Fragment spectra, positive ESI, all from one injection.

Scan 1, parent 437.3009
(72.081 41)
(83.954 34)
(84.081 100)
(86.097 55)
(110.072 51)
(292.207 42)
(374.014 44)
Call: Ion formula probably C24H41N2O5+. This scan alone may not settle the call. Estimated probability 0.79. Eluted at 8.1 min. Collision energy 32.
Peak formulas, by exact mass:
- 72.081 = C4H10N+
- 84.081 = C5H10N+
- 86.097 = C5H12N+
- 292.207 = C21H26N+ loss of C3H15NO5

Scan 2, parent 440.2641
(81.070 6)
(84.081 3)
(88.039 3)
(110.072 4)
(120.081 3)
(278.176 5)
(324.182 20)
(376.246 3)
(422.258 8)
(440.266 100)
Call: By mass alone: 120.081 C8H10N+, 88.039 C3H6NO2+, 84.081 C5H10N+, 81.070 C6H9+. Often a marker: 120.081 (phenylalanine immonium), 84.081 (lysine or pipecolate immonium); isomers are possible. Eluted at 8.1 min. Collision energy 32.

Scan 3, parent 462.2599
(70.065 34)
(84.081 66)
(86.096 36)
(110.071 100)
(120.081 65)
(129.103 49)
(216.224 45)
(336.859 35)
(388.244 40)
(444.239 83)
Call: Ion formula probably C24H36N3O6+. Estimated probability 0.51. Eluted at 8.1 min. Collision energy 32.
Peak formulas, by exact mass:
- 70.065 = C4H8N+
- 84.081 = C5H10N+
- 86.096 = C5H12N+
- 110.071 = C5H8N3+
- 120.081 = C8H10N+
- 129.103 = C6H13N2O+

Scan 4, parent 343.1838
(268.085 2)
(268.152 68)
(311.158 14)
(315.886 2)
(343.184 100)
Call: Mass differences fit CH4O to 311.158, C2H5NO2 to 268.152. Eluted at 8.1 min. Collision energy 32.

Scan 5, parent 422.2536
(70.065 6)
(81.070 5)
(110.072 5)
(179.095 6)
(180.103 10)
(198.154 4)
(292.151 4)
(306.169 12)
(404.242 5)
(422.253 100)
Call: Ion formula probably C23H36NO6+. Estimated probability 0.65. Eluted at 8.1 min. Collision energy 32.
Peak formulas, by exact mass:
- 70.065 = C4H8N+
- 81.070 = C6H9+
- 179.095 = C10H13NO2+•
- 180.103 = C10H14NO2+
- 306.169 = C17H24NO4+ loss of C6H12O2
- 422.253 = C23H36NO6+ (precursor)

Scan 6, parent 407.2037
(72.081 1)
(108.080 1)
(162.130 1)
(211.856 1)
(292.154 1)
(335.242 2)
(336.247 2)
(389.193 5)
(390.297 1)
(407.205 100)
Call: Mass differences fit H2O to 389.193. By mass alone: 72.081 C4H10N+. Eluted at 8.1 min. Collision energy 32.

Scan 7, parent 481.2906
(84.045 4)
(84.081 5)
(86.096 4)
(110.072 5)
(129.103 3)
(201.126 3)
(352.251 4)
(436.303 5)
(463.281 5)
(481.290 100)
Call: Ion formula probably C25H41N2O7+. This scan alone may not settle the call. Estimated probability 0.88. Eluted at 8.1 min. Collision energy 32.
Peak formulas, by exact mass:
- 84.045 = C4H6NO+
- 84.081 = C5H10N+
- 86.096 = C5H12N+
- 352.251 = C23H32N2O+•
- 463.281 = C25H39N2O6+ loss of H2O
- 481.290 = C25H41N2O7+ (precursor)

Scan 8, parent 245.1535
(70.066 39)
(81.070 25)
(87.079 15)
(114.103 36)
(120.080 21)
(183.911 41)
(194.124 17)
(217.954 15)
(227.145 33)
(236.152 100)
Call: By mass alone: 114.103 C5H12N3+, 81.070 C6H9+, 70.066 C4H8N+. Often a marker: 70.066 (proline immonium); isomers are possible. The spectrum may be mixed. Eluted at 8.1 min. Collision energy 32.

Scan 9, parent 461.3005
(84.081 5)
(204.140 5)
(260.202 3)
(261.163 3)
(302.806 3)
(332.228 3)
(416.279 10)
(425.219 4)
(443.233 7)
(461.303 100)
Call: Ion formula probably C26H41N2O5+. This scan alone may not settle the call. Eluted at 8.1 min. Collision energy 32.

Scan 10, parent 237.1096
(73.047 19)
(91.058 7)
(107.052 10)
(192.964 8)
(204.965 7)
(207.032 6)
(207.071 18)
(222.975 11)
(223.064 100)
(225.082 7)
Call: Likely siloxane background ion. Estimated probability 0.95. The spectrum may be mixed. Eluted at 8.1 min. Collision energy 32.

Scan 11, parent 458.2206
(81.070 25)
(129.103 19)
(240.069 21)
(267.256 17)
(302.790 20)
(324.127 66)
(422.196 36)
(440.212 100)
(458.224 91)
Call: Ion formula probably C22H36NO7S+. This scan alone may not settle the call. Estimated probability 0.76. Eluted at 8.1 min. Collision energy 32.
Peak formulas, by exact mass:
- 81.070 = C6H9+
- 240.069 = C11H14NO3S+
- 324.127 = C16H22NO4S+ loss of C6H14O3
- 440.212 = C22H34NO6S+ loss of H2O
- 458.224 = C22H36NO7S+ (precursor)

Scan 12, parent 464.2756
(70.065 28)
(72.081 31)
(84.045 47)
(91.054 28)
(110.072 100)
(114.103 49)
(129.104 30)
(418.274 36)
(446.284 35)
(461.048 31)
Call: Likely formula C24H37N3O6 ([M+H]+, ion C24H38N3O6+). This scan alone may not settle the call. Estimated probability 0.80. Eluted at 8.2 min. Collision energy 32.
Peak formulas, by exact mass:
- 70.065 = C4H8N+
- 72.081 = C4H10N+
- 84.045 = C4H6NO+
- 91.054 = C7H7+
- 110.072 = C5H8N3+
- 114.103 = C5H12N3+

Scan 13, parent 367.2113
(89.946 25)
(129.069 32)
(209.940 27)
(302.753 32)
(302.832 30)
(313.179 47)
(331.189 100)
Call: Ion formula probably C20H31O6+. Eluted at 8.2 min. Collision energy 32.

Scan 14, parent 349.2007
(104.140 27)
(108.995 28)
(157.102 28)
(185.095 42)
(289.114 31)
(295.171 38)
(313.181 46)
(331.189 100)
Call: The ion is C20H29O5+. Eluted at 8.2 min. Collision energy 32.

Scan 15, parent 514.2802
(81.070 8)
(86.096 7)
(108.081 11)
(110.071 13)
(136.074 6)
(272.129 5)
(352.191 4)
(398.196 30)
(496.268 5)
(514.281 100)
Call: Ion formula probably C29H40NO7+. Estimated probability 0.81. Eluted at 8.2 min. Collision energy 32.
Peak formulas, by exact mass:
- 81.070 = C6H9+
- 86.096 = C5H12N+
- 108.081 = C7H10N+
- 272.129 = C16H18NO3+
- 352.191 = C22H26NO3+ loss of C7H14O4
- 398.196 = C23H28NO5+ loss of C6H12O2
- 514.281 = C29H40NO7+ (precursor)

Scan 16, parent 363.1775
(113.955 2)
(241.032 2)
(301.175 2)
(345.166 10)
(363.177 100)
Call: The ion is C18H28NaO6+. This scan alone may not settle the call. Eluted at 8.2 min. Collision energy 32.

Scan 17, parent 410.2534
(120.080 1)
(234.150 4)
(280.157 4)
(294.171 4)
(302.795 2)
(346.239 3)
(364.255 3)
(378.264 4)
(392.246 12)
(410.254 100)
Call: The ion is C22H36NO6+. This scan alone may not settle the call. Eluted at 8.2 min. Collision energy 32.

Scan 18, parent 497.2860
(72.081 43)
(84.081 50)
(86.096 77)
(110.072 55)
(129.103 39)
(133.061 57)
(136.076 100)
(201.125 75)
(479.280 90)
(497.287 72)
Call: By mass alone: 136.076 C8H10NO+, 129.103 C6H13N2O+, 110.072 C5H8N3+, 86.096 C5H12N+, 84.081 C5H10N+, 72.081 C4H10N+. Often a marker: 136.076 (tyrosine immonium), 110.072 (histidine immonium), 86.096 (leucine or isoleucine immonium); isomers are possible. Eluted at 8.2 min. Collision energy 32.

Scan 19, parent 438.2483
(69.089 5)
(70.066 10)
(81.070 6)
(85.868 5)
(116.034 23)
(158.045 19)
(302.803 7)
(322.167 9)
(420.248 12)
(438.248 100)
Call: Ion formula probably C23H36NO7+. This scan alone may not settle the call. Estimated probability 0.73. Eluted at 8.2 min. Collision energy 32.
Peak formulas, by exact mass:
- 70.066 = C4H8N+
- 81.070 = C6H9+
- 116.034 = C4H6NO3+
- 158.045 = C6H8NO4+
- 438.248 = C23H36NO7+ (precursor)

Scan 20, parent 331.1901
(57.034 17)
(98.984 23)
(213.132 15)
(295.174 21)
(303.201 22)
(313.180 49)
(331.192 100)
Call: The ion is C20H27O4+. Eluted at 8.2 min. Collision energy 32.

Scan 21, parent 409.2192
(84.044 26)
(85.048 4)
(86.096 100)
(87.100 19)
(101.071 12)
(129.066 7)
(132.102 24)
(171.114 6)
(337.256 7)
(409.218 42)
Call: Candidate ion formulas, none certain: C18H29N6O5+, score 0.45. By mass alone: 132.102 C6H14NO2+, 129.066 C5H9N2O2+, 101.071 C4H9N2O+, 86.096 C5H12N+, 84.044 C4H6NO+. Often a marker: 84.044 (glutamate or glutamine fragment); isomers are possible. Eluted at 8.2 min. Collision energy 32.

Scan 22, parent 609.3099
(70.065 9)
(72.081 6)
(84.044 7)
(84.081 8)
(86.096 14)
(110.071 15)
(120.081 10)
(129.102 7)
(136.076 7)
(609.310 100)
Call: By mass alone: 136.076 C8H10NO+, 129.102 C6H13N2O+, 120.081 C8H10N+, 110.071 C5H8N3+, 86.096 C5H12N+, 84.081 C5H10N+, 84.044 C4H6NO+, 72.081 C4H10N+, 70.065 C4H8N+. Often a marker: 136.076 (tyrosine immonium), 120.081 (phenylalanine immonium), 110.071 (histidine immonium); isomers are possible. Eluted at 8.2 min. Collision energy 32.

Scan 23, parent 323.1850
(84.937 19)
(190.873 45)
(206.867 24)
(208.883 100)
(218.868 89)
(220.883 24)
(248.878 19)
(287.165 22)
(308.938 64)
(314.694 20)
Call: Ion formula probably C18H27O5+. Much of the strong signal is not assigned to this ion. The spectrum may be mixed. Eluted at 8.2 min. Collision energy 32.

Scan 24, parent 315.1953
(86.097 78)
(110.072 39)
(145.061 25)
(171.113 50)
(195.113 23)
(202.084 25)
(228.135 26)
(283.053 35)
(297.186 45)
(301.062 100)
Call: Mass differences fit H2O to 297.186. By mass alone: 86.097 C5H12N+. Often a marker: 86.097 (leucine or isoleucine immonium); isomers are possible. Eluted at 8.2 min. Collision energy 32.

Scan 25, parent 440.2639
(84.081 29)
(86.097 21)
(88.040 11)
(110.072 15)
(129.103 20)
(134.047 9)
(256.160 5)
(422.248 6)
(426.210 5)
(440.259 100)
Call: By mass alone: 134.047 C5H4N5+, 129.103 C6H13N2O+, 110.072 C5H8N3+, 88.040 C3H6NO2+, 86.097 C5H12N+, 84.081 C5H10N+. Often a marker: 110.072 (histidine immonium), 86.097 (leucine or isoleucine immonium), 84.081 (lysine or pipecolate immonium); isomers are possible. Eluted at 8.2 min. Collision energy 32.

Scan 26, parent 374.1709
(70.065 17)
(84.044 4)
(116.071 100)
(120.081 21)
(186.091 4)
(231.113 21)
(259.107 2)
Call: Tentatively O=C1CCC(C(=O)NC(Cc2ccccc2)C(=O)N2CCCC2C(=O)O)N1 or a related isomer (C19H23N3O5, [M+H]+). Estimated probability 0.62. Eluted at 8.2 min. Collision energy 32.
Possible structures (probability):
- O=C1CCC(C(=O)NC(Cc2ccccc2)C(=O)N2CCCC2C(=O)O)N1 as [M+H]+ 62%
- Glu-Phe-Pro, NC(CCC(=O)O)C(=O)NC(Cc1ccccc1)C(=O)N1CCCC1C(=O)O as [M+H-H2O]+ 8%
- none of these 30%
Peak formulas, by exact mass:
- 70.065 = C4H8N+
- 116.071 = C5H10NO2+
- 120.081 = C8H10N+
- 231.113 = C13H15N2O2+ loss of C6H9NO3

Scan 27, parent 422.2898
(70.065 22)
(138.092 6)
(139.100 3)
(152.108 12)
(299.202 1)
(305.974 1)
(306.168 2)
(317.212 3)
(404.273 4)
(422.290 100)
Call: Ion formula probably C24H40NO5+. This scan alone may not settle the call. Estimated probability 0.85. Eluted at 8.2 min. Collision energy 32.
Peak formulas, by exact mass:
- 70.065 = C4H8N+
- 138.092 = C8H12NO+
- 152.108 = C9H14NO+
- 317.212 = C20H29O3+ loss of C4H11NO2
- 422.290 = C24H40NO5+ (precursor)

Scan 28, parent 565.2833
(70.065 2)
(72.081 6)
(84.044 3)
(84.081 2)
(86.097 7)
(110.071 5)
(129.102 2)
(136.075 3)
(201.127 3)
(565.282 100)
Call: Candidate ion formulas, none certain: C22H41N6O11+, score 0.25. By mass alone: 129.102 C6H13N2O+, 110.071 C5H8N3+, 86.097 C5H12N+, 84.081 C5H10N+, 84.044 C4H6NO+, 72.081 C4H10N+, 70.065 C4H8N+. Often a marker: 110.071 (histidine immonium), 86.097 (leucine or isoleucine immonium), 84.081 (lysine or pipecolate immonium); isomers are possible. Eluted at 8.2 min. Collision energy 32.

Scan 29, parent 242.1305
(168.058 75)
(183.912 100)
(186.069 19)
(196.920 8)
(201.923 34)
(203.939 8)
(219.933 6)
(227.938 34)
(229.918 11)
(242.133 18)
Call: [M+H]+ of C13H20ClNO, probably threo-Dihydrobupropion, CC(NC(C)(C)C)C(O)c1cccc(Cl)c1. Much of the strong signal is not assigned to this ion. The spectrum may be mixed. Eluted at 8.3 min. Collision energy 32.

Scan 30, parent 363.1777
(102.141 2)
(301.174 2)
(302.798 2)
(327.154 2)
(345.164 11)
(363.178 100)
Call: Ion formula probably C18H28NaO6+. Eluted at 8.3 min. Collision energy 32.

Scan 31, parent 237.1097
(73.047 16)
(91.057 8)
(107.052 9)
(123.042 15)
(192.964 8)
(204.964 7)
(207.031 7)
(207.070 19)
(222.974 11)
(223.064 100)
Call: Likely siloxane background ion. Estimated probability 0.95. The spectrum may be mixed. Eluted at 8.3 min. Collision energy 32.

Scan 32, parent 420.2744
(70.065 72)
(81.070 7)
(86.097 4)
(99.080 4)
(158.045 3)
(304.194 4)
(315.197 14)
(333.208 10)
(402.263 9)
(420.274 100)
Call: Ion formula probably C24H38NO5+. Estimated probability 0.51. Eluted at 8.3 min. Collision energy 32.
Peak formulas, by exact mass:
- 70.065 = C4H8N+
- 81.070 = C6H9+
- 86.097 = C5H12N+
- 99.080 = C6H11O+
- 158.045 = C6H8NO4+
- 333.208 = C20H29O4+ loss of C4H9NO
- 402.263 = C24H36NO4+ loss of H2O
- 420.274 = C24H38NO5+ (precursor)

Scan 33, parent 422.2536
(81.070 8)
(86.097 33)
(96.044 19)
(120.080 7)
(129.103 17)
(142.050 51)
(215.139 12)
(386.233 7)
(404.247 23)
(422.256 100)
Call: Ion formula probably C23H36NO6+. Estimated probability 0.63. The spectrum may be mixed. Eluted at 8.3 min. Collision energy 32.
Peak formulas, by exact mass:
- 81.070 = C6H9+
- 86.097 = C5H12N+
- 96.044 = C5H6NO+
- 120.080 = C8H10N+
- 142.050 = C6H8NO3+
- 386.233 = C23H32NO4+ loss of 2 H2O
- 422.256 = C23H36NO6+ (precursor)

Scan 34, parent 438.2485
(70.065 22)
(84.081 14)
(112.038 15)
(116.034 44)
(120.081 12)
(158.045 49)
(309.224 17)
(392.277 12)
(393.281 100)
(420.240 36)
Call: Ion formula probably C23H36NO7+. This scan alone may not settle the call. Estimated probability 0.73. Eluted at 8.3 min. Collision energy 32.
Peak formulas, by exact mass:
- 70.065 = C4H8N+
- 84.081 = C5H10N+
- 116.034 = C4H6NO3+
- 120.081 = C8H10N+
- 158.045 = C6H8NO4+
- 420.240 = C23H34NO6+ loss of H2O

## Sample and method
Mass spectrometer: Thermo Q Exactive HF-X Orbitrap
Sample: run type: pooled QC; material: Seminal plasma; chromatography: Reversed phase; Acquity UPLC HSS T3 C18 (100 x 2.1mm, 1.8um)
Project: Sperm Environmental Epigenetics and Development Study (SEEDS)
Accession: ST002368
